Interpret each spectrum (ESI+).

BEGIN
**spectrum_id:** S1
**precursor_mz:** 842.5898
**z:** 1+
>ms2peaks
(264.2675 1),(186.0775 2),(185.0766 7),(184.0731 100) C5H15NO4P+,(124.9997 20) C2H6O4P+,(104.1072 3),(98.9844 3),(87.1001 2),(86.0968 32) C5H12N+,(71.0735 4),
(60.0814 5) C3H10N+
END
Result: Tentatively the lipid PC 38:4;O2 (C46H84NO10P, [M+H]+). Confidence 0.69. Retention time: 3.7 min.

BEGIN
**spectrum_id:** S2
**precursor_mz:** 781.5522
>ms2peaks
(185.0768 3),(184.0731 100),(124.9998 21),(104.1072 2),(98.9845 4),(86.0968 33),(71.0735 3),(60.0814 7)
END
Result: Fragments with one fitting formula: 86.0968 C5H12N+, 60.0814 C3H10N+. Retention time: 4.0 min.

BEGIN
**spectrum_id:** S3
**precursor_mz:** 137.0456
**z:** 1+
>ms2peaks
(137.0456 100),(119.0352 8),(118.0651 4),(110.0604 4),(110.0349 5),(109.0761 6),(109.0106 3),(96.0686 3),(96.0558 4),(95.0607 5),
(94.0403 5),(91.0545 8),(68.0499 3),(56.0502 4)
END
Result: C5H5N4O+; most likely C5H4N4O as [M+H]+. No structure assigned. Retention time: 3.7 min.

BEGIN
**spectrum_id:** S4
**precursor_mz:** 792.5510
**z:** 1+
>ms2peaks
(652.5364 44),(651.5324 100),(184.0730 50) C5H15NO4P+,(131.0854 20) C10H11+,(105.0700 24) C8H9+,(95.0858 30) C7H11+,(93.0702 31) C7H9+,(91.0545 61) C7H7+,(81.0703 39) C6H9+,(79.0547 40) C6H7+,
(71.0861 28) C5H11+,(69.0704 22) C5H9+,(67.0548 51) C5H7+,(57.0705 42) C4H9+
END
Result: Best ion formula, uncertain: C45H79NO8P+. Likely class: Glycerophospholipids. Confidence 0.88. Retention time: 4.0 min.

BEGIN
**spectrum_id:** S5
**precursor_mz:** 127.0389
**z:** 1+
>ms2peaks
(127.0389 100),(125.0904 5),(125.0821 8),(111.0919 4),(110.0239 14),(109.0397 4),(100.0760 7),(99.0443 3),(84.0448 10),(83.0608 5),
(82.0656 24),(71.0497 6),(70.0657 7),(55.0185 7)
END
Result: Mass differences fit CO to 99.0443. Fragments with one fitting formula: 99.0443 C5H7O2+, 71.0497 C4H7O+, 55.0185 C3H3O+. Retention time: 3.8 min.

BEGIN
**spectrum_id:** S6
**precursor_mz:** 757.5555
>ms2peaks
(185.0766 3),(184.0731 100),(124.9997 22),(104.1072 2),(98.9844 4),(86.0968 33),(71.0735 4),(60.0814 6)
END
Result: Lipid PC 34:3 (C42H78NO8P, [M+H]+); chains and positions are not fixed. The selected precursor is its M+1 isotope peak. Confidence 0.92. Retention time: 4.0 min.

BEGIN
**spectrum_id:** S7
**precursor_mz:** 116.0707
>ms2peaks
(116.0707 23) C5H10NO2+ precursor,(114.0914 7),(114.0663 7),(114.0554 1),(87.0444 1),(72.0813 53) C4H10N+ (CO2 lost),(71.0690 4),(70.0657 100) C4H8N+ (CH2O2 lost),(68.0500 2),(59.0498 1),
(58.0658 1),(55.0549 6) C4H7+ (CH3NO2 lost)
END
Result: Tentatively Proline, O=C(O)C1CCCN1 (C5H9NO2, [M+H]+). Likely class: Carboxylic acids and derivatives. Confidence 0.68. Retention time: 4.2 min.
Candidates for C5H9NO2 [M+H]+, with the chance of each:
- 68% Proline, O=C(O)C1CCCN1
- 4% 2-imino-3-methylbutanoic acid, CC(C)C(=N)C(=O)O
- 3% 2-(prop-1-enylamino)acetic acid, CC=CNCC(=O)O
- 25% other

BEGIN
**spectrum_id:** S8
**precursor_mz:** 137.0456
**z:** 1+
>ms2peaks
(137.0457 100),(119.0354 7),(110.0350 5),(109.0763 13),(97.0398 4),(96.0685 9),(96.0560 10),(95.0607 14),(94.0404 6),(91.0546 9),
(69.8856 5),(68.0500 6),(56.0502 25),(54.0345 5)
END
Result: C5H5N4O+; most likely C5H4N4O as [M+H]+. No structure assigned. Retention time: 4.1 min.

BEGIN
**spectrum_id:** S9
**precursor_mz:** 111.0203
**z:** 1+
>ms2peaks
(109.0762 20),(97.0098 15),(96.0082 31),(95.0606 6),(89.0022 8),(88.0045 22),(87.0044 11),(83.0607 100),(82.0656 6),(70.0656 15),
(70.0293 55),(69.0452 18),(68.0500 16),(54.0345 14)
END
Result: Fragments with one fitting formula: 96.0082 C4H2NO2+. Retention time: 3.9 min.

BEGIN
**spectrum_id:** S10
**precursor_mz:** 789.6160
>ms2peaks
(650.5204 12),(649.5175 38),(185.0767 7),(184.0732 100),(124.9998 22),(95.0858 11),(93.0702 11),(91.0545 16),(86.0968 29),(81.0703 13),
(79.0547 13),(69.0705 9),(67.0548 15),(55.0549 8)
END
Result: Probably PC 36:1, C44H86NO8P, as [M+H]+. The selected precursor is its M+1 isotope peak. Confidence 0.75. Retention time: 4.0 min.

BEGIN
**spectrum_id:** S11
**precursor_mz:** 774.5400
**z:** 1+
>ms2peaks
(390.2760 8) C20H41NO4P+,(386.2758 8),(385.2729 35),(185.0768 10),(184.0731 100) C5H15NO4P+,(124.9998 20) C2H6O4P+,(105.0701 7) C8H9+,(95.0858 8) C7H11+,(93.0702 10) C7H9+,(91.0545 14) C7H7+,
(86.0968 29) C5H12N+,(81.0703 12) C6H9+,(79.0547 12) C6H7+,(67.0548 15) C5H7+
END
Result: Best ion formula, uncertain: C45H77NO7P+. Likely class: Glycerophospholipids. A better scan would help confirm this. Confidence 0.89. Retention time: 3.9 min.

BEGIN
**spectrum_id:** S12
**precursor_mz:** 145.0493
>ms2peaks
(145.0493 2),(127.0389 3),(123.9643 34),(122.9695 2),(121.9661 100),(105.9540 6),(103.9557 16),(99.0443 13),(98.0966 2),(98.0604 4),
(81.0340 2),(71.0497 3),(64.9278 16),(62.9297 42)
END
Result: Composition C6H9O4+; not identified further. Some main peaks are unassigned, so the spectrum may be mixed. Retention time: 3.9 min.

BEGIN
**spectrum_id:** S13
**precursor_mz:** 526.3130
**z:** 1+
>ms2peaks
(421.2697 27) C21H42O6P+,(342.3072 22),(341.3040 100) C21H41O3+,(184.0731 22) C5H15NO4P+,(155.0101 33) C3H8O5P+,(106.0500 44) C3H8NO3+,(104.1072 19) C5H14NO+,(98.9844 41) H4O4P+,(95.0857 18) C7H11+,(88.0396 92) C3H6NO2+,
(85.1015 14) C6H13+,(71.0860 26) C5H11+,(60.0450 16) C2H6NO+,(57.0705 38) C4H9+
END
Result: Tentatively the lipid LPS 18:0 (C24H48NO9P, [M+H]+). A better scan would help confirm this. Confidence 0.54. Retention time: 3.7 min.

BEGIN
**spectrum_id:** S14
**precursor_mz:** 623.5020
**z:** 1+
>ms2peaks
(623.5016 79) C41H67O4+ precursor,(131.0854 31) C10H11+,(117.0698 31) C9H9+,(109.1012 24) C8H13+,(105.0700 42) C8H9+,(95.0857 63) C7H11+,(93.0701 47) C7H9+,(91.0545 100) C7H7+,(85.1015 25) C6H13+,(81.0702 66) C6H9+,
(79.0546 62) C6H7+,(71.0860 47) C5H11+,(67.0547 82) C5H7+,(57.0705 67) C4H9+
END
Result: Best ion formula, uncertain: C41H67O4+. Retention time: 3.8 min.

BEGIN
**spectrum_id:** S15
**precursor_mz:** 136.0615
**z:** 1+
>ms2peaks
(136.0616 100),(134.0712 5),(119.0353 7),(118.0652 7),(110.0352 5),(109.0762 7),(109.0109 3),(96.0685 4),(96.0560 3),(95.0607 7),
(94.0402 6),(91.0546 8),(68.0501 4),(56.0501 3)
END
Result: Composition C5H6N5+; not identified further. Retention time: 3.8 min.

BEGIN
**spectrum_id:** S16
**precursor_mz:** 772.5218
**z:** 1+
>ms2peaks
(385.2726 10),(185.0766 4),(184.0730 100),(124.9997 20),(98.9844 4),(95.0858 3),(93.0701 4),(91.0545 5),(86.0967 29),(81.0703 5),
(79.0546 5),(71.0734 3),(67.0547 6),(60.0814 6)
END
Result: Fragments with one fitting formula: 86.0967 C5H12N+, 67.0547 C5H7+, 60.0814 C3H10N+. Retention time: 3.7 min.

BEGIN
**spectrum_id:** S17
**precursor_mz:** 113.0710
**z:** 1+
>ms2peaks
(113.0710 10) C5H9N2O+ precursor,(96.0083 65),(95.0244 10),(89.0023 10),(88.0043 9),(86.0717 24),(86.0605 10) C4H8NO+ (HCN lost),(83.0608 69) C4H7N2+ (CH2O lost),(79.0546 10),(70.0657 26) C4H8N+ (HNCO lost),
(70.0293 100) C3H4NO+ (C2H5N lost),(69.0705 10),(68.0500 32) C4H6N+ (CH3NO lost),(54.0345 10) C3H4N+ (C2H5NO lost)
END
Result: C5H9N2O+; most likely C5H8N2O as [M+H]+. No structure assigned. Confidence 0.85. Retention time: 3.8 min.

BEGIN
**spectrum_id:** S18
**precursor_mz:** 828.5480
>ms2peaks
(828.5478 4) C46H80NNaO8P+ precursor,(769.4752 9) C43H71NaO8P+ (C3H9N lost),(646.4867 6),(645.4835 14),(184.0731 100),(146.9816 20) C2H5NaO4P+,(124.9998 21),(91.0545 5) C7H7+,(86.0968 53) C5H12N+,(81.0703 4) C6H9+,
(79.0547 4) C6H7+,(71.0735 8),(67.0548 5) C5H7+,(60.0814 6) C3H10N+
END
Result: Best ion formula, uncertain: C46H80NNaO8P+. Likely class: Glycerophospholipids. Confidence 0.85. Retention time: 3.9 min.

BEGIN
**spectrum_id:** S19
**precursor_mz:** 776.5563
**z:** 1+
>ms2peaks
(392.2913 22) C20H43NO4P+,(386.2760 21),(385.2728 76),(185.0766 18),(184.0731 100) C5H15NO4P+,(124.9997 20) C2H6O4P+,(105.0701 18) C8H9+,(95.0858 19) C7H11+,(93.0702 28) C7H9+,(91.0545 41) C7H7+,
(86.0968 35) C5H12N+,(81.0703 29) C6H9+,(79.0547 30) C6H7+,(67.0548 42) C5H7+
END
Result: Best ion formula, uncertain: C45H79NO7P+. Likely class: Glycerophospholipids. Confidence 0.85. Retention time: 4.1 min.

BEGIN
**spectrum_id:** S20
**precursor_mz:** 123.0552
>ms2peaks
(123.0553 100) C6H7N2O+ precursor,(121.0634 3),(107.0606 3),(106.0289 2) C6H4NO+ (NH3 lost),(105.0701 3),(96.0446 9) C5H6NO+ (HCN lost),(95.0607 4) C5H7N2+ (CO lost),(95.0492 3),(83.0607 14),(82.0529 15),
(81.0451 14) C4H5N2+ (C2H2O lost),(80.0499 16) C5H6N+ (HNCO lost),(56.0502 2) C3H6N+ (C3HNO lost),(54.0345 4) C3H4N+ (C3H3NO lost)
END
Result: Likely Nicotinamide, NC(=O)c1cccnc1 (C6H6N2O, [M+H]+). Likely class: Pyridines and derivatives. Confidence 0.83. Retention time: 4.0 min.
Candidates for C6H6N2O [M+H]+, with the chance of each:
- 83% Nicotinamide, NC(=O)c1cccnc1
- 17% other

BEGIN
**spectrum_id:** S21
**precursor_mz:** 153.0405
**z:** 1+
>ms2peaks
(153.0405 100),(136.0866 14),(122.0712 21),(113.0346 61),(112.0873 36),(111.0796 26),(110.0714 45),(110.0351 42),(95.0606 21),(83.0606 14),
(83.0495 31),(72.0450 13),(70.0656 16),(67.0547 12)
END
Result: Best ion formula, uncertain: C5H5N4O2+. A better scan would help confirm this. Retention time: 4.1 min.

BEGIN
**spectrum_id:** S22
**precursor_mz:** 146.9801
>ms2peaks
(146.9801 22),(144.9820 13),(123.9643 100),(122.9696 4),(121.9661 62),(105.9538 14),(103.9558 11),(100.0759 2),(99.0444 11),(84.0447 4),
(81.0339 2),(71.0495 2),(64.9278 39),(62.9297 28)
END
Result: Likely inorganic or metal-containing ion. Confidence 0.80. Retention time: 3.9 min.

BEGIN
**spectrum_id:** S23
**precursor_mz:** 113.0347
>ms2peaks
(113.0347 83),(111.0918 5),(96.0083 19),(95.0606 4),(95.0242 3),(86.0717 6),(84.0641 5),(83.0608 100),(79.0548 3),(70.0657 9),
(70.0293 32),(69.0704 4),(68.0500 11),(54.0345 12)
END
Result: C4H5N2O2+; most likely C4H4N2O2 as [M+H]+. No structure assigned. Retention time: 4.0 min.

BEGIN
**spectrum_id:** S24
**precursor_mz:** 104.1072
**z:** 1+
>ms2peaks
(104.1072 100) C5H14NO+ precursor,(102.1280 1),(102.0914 1),(102.0552 1),(88.0398 2),(87.0443 2),(86.0603 2),(85.0287 2),(64.0189 3),(61.0113 1),
(60.0814 25) C3H10N+ (C2H4O lost),(60.0450 12) C2H6NO+ (C3H8 lost),(58.0657 10) C3H8N+ (C2H6O lost),(56.0501 1) C3H6N+ (C2H8O lost)
END
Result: Best ion formula, uncertain: C5H14NO+. Confidence 0.83. Retention time: 3.9 min.

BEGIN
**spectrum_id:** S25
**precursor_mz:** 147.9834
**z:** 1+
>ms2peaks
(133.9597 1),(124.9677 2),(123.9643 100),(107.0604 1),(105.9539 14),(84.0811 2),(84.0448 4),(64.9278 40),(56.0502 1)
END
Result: Likely inorganic or metal-containing ion. Confidence 0.80. Retention time: 3.9 min.

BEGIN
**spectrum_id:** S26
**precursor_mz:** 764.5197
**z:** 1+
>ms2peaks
(625.5142 23),(624.5052 50),(623.5011 100),(184.0730 20) C5H15NO4P+,(117.0700 13) C9H9+,(105.0700 18) C8H9+,(95.0858 26) C7H11+,(93.0701 23) C7H9+,(91.0545 45) C7H7+,(81.0703 30) C6H9+,
(79.0546 31) C6H7+,(71.0860 21) C5H11+,(67.0548 37) C5H7+,(57.0705 32) C4H9+
END
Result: Composition C43H75NO8P+; not identified further. Likely class: Glycerophospholipids. Confidence 1.00. Retention time: 4.0 min.

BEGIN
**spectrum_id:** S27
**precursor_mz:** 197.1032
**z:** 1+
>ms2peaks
(197.1028 38) C8H13N4O2+ precursor,(179.0925 67) C8H11N4O+ (H2O lost),(155.0930 71) C6H11N4O+ (C2H2O lost),(152.1177 15),(137.0824 55) C6H9N4+ (C2H4O2 lost),(113.0824 79) C4H9N4+ (C4H4O2 lost),(111.0919 15) C6H11N2+ (C2H2N2O2 lost),(91.0546 65),(89.0600 15),(81.0451 100) C4H5N2+,
(72.0812 35) C4H10N+,(70.0656 18) C4H8N+,(69.0703 29) C5H9+,(54.0344 15) C3H4N+
END
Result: Best ion formula, uncertain: C8H13N4O2+. Confidence 0.69. Retention time: 4.1 min.

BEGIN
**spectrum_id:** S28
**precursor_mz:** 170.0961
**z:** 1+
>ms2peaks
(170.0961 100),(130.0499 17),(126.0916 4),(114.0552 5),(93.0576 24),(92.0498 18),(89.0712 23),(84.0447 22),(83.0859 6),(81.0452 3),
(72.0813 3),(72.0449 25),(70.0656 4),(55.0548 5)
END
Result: Composition C12H12N+; not identified further. Retention time: 3.8 min.

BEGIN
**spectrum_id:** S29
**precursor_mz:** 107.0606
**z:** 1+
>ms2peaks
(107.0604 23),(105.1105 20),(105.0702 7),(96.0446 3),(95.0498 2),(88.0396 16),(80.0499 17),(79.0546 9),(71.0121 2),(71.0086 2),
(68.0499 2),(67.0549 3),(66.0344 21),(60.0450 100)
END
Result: Composition C6H7N2+; not identified further. Possibly formed in the source. Some main peaks are unassigned, so the spectrum may be mixed. Retention time: 3.9 min.

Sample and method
Organism: Mus musculus
Instrument: Q Exactive Plus
Study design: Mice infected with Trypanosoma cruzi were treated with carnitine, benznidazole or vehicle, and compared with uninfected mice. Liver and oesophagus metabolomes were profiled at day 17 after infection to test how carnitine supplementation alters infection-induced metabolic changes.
Time: 17 days after infection
Treatment: infected, carnitine
Health: acute Chagas disease
Strain: C3H/HeJ
Method: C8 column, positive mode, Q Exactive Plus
Material: liver
Project: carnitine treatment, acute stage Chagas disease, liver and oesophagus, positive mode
